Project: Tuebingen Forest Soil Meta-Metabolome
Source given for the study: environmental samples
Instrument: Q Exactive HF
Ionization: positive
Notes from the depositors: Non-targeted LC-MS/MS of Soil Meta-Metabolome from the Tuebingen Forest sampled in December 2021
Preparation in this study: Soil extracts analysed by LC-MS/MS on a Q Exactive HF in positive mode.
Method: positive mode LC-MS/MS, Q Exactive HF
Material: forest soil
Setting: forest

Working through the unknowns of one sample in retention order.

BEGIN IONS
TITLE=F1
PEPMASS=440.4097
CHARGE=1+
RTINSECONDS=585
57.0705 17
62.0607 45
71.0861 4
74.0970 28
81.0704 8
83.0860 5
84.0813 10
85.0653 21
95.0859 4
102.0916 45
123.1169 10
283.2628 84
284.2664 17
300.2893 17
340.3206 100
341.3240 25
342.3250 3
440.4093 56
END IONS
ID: Likely formula C27H53NO3 ([M+H]+, ion C27H54NO3+).

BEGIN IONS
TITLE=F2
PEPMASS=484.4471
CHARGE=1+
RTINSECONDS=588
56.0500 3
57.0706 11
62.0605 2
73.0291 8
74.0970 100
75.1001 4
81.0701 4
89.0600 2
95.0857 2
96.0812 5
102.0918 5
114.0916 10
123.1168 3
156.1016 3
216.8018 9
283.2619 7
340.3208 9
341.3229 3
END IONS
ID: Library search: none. Formula candidates: C28H58N3O3+ (score 0.21, explains 63%). By mass alone: 114.0916 C6H12NO+, 74.0970 C4H12N+, 73.0291 C3H5O2+.

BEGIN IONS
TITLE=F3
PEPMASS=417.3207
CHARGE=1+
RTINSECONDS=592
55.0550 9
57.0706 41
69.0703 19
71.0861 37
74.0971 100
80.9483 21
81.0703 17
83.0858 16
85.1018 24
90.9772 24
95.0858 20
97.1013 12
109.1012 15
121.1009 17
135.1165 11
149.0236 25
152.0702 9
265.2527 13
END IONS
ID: Tentative composition C23H45O6+. Another ion of the same compound would help confirm this. Estimated probability 0.70.
Assigned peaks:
- 265.2527: C18H33O+
- 135.1165: C10H15+
- 121.1009: C9H13+
- 109.1012: C8H13+
- 97.1013: C7H13+
- 95.0858: C7H11+
- 85.1018: C6H13+
- 83.0858: C6H11+
- 81.0703: C6H9+
- 71.0861: C5H11+
- 69.0703: C5H9+
- 57.0706: C4H9+
- 55.0550: C4H7+

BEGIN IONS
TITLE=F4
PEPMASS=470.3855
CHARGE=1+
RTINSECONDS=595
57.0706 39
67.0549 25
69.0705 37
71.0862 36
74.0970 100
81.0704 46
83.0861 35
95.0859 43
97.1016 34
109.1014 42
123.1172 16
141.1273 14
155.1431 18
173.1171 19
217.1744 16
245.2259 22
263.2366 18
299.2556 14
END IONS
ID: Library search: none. No confident formula. By mass alone: 155.1431 C10H19O+, 123.1172 C9H15+, 109.1014 C8H13+, 97.1016 C7H13+, 95.0859 C7H11+, 83.0861 C6H11+, 81.0704 C6H9+, 74.0970 C4H12N+, 71.0862 C5H11+, 69.0705 C5H9+, 67.0549 C5H7+.

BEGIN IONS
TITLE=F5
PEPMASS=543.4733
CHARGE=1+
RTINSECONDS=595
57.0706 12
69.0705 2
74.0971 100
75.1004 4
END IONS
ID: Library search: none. Formula candidates: C31H63N2O5+ (score 0.77, explains 76%). Under C31H63N2O5+: fragments: 74.0971 C4H12N+, 57.0706 C4H9+.

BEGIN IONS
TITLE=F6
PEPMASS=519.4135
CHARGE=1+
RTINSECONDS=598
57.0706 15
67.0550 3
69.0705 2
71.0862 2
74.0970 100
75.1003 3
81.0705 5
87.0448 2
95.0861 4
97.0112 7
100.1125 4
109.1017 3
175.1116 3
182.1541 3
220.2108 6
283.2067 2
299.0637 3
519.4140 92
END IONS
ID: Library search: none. No confident formula. By mass alone: 81.0705 C6H9+, 74.0970 C4H12N+.

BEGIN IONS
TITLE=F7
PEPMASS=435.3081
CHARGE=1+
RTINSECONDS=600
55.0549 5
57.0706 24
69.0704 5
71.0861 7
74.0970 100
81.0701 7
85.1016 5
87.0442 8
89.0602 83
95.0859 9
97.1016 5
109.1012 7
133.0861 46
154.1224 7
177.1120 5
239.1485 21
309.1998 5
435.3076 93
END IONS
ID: Composition C24H44NaO5+; not identified further. Another ion of the same compound would help confirm this. Estimated probability 0.96.
Assigned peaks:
- 435.3076: C24H44NaO5+ (precursor)
- 109.1012: C8H13+
- 97.1016: C7H13+
- 95.0859: C7H11+
- 87.0442: C4H7O2+
- 85.1016: C6H13+
- 81.0701: C6H9+
- 71.0861: C5H11+
- 69.0704: C5H9+
- 57.0706: C4H9+
- 55.0549: C4H7+

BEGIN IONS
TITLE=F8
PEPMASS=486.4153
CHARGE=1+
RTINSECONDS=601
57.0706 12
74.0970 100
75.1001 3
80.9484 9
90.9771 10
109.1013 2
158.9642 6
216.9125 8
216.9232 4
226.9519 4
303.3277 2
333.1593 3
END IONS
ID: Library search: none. Formula candidates: C28H56NO5+ (score 0.50, explains 42%). By mass alone: 74.0970 C4H12N+.
